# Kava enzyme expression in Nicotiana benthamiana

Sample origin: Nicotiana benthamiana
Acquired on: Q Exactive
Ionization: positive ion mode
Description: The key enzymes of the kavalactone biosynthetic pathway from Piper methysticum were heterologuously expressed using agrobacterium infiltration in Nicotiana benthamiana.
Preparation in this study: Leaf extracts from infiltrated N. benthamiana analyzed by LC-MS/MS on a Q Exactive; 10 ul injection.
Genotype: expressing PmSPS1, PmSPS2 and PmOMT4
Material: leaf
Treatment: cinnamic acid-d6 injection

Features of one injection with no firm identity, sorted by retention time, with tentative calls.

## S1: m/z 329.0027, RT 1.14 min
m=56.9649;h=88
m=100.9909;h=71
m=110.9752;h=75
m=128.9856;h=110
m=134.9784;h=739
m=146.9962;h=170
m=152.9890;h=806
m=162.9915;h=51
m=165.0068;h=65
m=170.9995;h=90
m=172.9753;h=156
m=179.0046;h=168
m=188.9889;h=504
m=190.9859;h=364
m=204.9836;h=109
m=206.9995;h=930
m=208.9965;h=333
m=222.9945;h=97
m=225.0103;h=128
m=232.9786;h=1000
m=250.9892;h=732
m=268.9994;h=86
Probably not a sample metabolite as such: calcium adduct ion, CaC14H11NO4S+.

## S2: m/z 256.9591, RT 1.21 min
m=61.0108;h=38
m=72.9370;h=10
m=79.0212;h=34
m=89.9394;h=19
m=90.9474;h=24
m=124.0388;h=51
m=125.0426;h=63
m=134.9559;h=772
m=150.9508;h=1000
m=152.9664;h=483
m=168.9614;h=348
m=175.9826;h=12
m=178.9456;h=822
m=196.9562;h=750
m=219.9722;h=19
Reads as inorganic or metal-containing ion.

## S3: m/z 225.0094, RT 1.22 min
m=70.0652;h=24
m=84.0804;h=12
m=130.0496;h=13
m=137.0115;h=197 (C4H6KN2O+ loss of C3H4OS)
m=146.9957;h=71 (C5H4KN2O+ loss of C2H6OS)
m=155.0219;h=111 (C4H8KN2O2+ loss of C3H2S)
m=165.0063;h=1000 (C5H6KN2O2+ loss of C2H4S)
m=183.0169;h=213
m=188.0224;h=18
m=225.0090;h=12 (C7H10KN2O2S+ (precursor))
Best ion formula, uncertain: C7H10KN2O2S+.

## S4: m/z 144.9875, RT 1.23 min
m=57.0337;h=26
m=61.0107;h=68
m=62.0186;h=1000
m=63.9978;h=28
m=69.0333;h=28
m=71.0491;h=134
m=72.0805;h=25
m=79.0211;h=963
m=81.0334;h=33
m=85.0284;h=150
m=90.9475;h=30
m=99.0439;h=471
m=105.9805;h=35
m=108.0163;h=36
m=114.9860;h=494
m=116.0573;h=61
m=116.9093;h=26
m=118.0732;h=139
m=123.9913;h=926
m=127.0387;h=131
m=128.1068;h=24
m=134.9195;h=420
Unknown.

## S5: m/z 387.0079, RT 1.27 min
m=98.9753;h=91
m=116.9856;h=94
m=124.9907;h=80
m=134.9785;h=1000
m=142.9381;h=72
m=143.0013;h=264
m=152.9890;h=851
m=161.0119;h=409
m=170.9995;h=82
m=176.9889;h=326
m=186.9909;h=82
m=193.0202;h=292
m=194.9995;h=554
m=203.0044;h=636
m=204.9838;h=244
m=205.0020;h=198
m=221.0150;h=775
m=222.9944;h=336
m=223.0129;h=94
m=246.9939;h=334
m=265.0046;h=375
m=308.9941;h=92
Probably not a sample metabolite as such: calcium adduct ion, CaC16H13NO6S+.

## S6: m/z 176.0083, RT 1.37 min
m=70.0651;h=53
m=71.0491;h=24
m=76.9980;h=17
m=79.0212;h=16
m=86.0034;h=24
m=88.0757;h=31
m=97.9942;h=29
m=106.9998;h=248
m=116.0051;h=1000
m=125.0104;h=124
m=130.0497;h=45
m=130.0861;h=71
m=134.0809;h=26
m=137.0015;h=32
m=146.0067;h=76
Unassigned.

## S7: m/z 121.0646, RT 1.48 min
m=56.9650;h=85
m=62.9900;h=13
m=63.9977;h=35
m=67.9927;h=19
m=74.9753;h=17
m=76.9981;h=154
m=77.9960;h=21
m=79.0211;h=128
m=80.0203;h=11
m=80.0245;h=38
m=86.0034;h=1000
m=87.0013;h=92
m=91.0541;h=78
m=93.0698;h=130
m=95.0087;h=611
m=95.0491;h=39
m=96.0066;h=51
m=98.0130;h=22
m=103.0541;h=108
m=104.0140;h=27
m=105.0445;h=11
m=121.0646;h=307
The ion is C8H9O+. A better scan would help confirm this. Some main peaks are unassigned, so the spectrum may be mixed.

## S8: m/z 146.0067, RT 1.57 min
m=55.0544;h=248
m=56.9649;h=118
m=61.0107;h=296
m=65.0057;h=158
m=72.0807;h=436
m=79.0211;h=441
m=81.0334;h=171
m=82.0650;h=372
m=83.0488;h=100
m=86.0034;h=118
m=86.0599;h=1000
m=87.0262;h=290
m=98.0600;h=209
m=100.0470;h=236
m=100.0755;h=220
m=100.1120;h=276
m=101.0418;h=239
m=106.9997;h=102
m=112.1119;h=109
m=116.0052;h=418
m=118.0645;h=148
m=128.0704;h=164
No confident match or formula.

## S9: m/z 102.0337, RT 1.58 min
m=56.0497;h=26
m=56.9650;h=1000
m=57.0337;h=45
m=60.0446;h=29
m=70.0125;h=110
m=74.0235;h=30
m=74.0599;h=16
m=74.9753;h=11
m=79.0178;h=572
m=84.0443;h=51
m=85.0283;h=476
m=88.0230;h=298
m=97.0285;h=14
Unassigned.

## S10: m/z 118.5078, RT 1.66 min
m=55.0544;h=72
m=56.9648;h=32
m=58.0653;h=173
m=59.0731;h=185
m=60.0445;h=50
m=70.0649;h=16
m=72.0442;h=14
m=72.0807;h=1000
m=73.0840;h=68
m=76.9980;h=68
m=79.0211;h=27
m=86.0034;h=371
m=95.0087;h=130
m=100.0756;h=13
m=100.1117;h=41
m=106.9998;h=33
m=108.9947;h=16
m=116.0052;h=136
No confident match or formula.

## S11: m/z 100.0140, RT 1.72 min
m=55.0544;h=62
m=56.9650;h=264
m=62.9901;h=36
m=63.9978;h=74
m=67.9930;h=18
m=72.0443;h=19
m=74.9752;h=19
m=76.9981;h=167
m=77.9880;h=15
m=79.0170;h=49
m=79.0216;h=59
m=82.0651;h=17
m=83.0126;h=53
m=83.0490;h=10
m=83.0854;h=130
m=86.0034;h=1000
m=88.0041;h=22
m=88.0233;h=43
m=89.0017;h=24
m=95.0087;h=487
Small ions: 83.0126 C4H3O2+.

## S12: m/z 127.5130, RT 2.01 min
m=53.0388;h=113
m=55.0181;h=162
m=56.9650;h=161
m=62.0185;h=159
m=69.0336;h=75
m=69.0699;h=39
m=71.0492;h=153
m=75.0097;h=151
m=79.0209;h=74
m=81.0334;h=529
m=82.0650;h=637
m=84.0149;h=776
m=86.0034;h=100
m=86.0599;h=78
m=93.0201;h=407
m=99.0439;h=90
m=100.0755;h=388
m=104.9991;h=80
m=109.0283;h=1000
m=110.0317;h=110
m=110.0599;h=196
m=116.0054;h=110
Unassigned.

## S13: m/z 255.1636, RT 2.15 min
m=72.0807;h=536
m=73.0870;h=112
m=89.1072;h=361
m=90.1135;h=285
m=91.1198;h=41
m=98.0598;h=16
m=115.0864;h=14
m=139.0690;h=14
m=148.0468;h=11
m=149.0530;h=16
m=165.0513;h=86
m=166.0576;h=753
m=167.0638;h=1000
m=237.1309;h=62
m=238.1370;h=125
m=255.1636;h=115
Mass differences fit NH3 to 238.1370. Small ions: 89.1072 C4H13N2+, 72.0807 C4H10N+.

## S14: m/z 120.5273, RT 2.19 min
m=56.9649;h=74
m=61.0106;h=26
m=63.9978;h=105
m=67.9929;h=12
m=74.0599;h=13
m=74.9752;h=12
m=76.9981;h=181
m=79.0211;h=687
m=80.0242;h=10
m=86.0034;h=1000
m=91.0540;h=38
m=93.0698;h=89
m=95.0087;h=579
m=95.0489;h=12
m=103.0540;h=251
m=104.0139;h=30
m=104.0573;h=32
Unassigned.

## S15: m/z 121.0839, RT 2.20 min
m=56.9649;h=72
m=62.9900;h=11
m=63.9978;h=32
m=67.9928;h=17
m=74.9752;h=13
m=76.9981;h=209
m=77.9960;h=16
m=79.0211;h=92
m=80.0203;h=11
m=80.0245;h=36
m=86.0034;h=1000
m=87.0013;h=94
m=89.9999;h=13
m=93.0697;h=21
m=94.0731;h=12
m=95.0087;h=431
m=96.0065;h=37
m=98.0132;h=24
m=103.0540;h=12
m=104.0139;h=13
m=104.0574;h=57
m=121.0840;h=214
The ion is C8H10N+. What was isolated is the M+1 isotope of that ion.

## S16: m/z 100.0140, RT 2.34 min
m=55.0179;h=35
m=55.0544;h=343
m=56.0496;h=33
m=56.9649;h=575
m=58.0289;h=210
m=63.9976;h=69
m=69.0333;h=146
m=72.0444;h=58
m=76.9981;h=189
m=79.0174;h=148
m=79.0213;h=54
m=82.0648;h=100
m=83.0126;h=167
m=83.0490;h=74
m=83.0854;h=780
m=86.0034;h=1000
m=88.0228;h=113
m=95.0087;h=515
Small ions: 83.0126 C4H3O2+.

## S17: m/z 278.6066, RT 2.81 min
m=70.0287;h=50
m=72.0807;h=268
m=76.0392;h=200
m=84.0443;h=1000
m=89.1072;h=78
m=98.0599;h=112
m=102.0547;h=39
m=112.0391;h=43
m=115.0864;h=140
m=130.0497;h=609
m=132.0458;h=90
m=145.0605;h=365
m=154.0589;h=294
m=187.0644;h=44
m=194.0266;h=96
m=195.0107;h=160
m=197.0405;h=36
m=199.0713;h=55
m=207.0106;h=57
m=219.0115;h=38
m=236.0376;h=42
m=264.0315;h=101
Small ions: 76.0392 C2H6NO2+, 72.0807 C4H10N+, 70.0287 C3H4NO+.

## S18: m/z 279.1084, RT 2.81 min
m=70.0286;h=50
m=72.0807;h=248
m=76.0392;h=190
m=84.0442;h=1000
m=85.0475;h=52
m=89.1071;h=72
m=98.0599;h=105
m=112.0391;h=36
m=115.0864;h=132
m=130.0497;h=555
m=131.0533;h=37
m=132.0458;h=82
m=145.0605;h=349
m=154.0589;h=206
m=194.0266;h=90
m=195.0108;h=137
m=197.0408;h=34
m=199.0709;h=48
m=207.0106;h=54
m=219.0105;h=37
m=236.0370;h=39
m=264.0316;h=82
Formula candidates: C12H15N4O4+, score 0.52. If right, neutral C12H14N4O4, [M+H]+. Under C12H15N4O4+: main product ions: 199.0709 C8H11N2O4+, 145.0605 C5H9N2O3+, 130.0497 C5H8NO3+, 115.0864 C5H11N2O+, 98.0599 C5H8NO+, 84.0442 C4H6NO+, 76.0392 C2H6NO2+, 72.0807 C4H10N+, 70.0286 C3H4NO+.

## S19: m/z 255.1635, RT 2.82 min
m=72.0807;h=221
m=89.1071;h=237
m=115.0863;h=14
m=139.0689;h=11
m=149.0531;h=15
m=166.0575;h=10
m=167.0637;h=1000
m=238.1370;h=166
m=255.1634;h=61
Mass differences fit NH3 to 238.1370. Formula candidates: C12H23N4S+, score 0.89. If right, neutral C12H22N4S, [M+H]+. Under C12H23N4S+: fragments: 238.1370 C12H20N3S+, 167.0637 C8H11N2S+, 89.1071 C4H13N2+, 72.0807 C4H10N+.

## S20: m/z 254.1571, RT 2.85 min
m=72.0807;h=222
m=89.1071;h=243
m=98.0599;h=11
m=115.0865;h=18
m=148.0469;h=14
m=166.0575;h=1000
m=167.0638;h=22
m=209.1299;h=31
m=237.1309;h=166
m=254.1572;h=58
Mass differences fit NH3 to 237.1309. Small ions: 89.1071 C4H13N2+, 72.0807 C4H10N+.

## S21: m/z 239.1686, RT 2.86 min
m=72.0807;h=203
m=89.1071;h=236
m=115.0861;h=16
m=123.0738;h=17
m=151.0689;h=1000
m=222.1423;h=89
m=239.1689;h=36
Unknown.

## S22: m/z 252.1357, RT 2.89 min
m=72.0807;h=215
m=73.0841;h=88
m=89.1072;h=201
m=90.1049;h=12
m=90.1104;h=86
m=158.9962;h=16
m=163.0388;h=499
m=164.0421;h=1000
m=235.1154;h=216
Small ions: 89.1072 C4H13N2+, 72.0807 C4H10N+.
